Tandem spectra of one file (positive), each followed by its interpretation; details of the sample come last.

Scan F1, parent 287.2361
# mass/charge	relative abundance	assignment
287.236	1000	C20H31O+ (precursor)
285.221	479
147.117	262	C11H15+
107.086	217	C8H11+
157.099	210
133.101	203	C10H13+
161.132	192	C12H17+
185.131	189	C14H17+
121.100	186	C9H13+
199.145	178
269.225	175	C20H29+ loss of H2O
213.163	172	C16H21+ loss of C4H10O
171.116	167	C13H15+
109.102	160	C8H13+
Annotation: The ion is C20H31O+. RT 1136 s.

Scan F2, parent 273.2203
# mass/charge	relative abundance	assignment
273.219	1000	C19H29O+ (precursor)
258.198	787
163.112	456	C11H15O+
111.080	406	C7H11O+
188.120	344
145.100	327	C11H13+
149.095	314	C10H13O+
173.095	314	C12H13O+
147.117	292	C11H15+
201.162	292	C15H21+ loss of C4H8O
107.085	287	C8H11+
131.085	260	C10H11+
135.079	260	C9H11O+
123.080	250	C8H11O+
Annotation: Ion C19H29O+, likely [M+H]+ of C19H28O; structure open. RT 1141 s.

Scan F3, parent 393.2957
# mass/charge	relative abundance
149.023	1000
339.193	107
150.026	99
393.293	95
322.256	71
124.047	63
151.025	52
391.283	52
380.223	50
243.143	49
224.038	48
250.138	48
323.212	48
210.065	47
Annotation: Best ion formula, uncertain: C22H42NaO4+. A better scan would help confirm this. RT 1142 s.

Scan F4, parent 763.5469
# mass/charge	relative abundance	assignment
591.534	1000	C38H71O4+
313.270	200
592.532	195
284.815	135
109.102	134	C8H13+
95.083	125
592.588	102
195.005	87	C5H8O6P+
239.234	87
190.902	86
591.475	81	C33H68O6P+
525.345	75
123.118	68	C9H15+
262.258	68
Annotation: Ion C41H80O10P+, likely [M+H]+ of C41H79O10P; structure open. RT 1156 s.

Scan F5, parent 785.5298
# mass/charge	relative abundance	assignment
195.002	1000	C3H9NaO6P+
591.529	165
613.506	92
92.885	86
617.543	86
592.538	85
94.976	80	C2NaO3+
176.990	73
351.247	73
275.211	67
593.543	64
398.777	63
201.150	62	C11H21O3+
207.103	59	C12H15O3+
Annotation: Best ion formula, uncertain: C41H79NaO10P+. RT 1137 s.

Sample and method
Acquired on: maXis
Study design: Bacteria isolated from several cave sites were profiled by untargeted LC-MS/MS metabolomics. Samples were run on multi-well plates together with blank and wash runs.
Run details: run type: blank
Project: Cave Bacteria Metabolic Profiling
Accession: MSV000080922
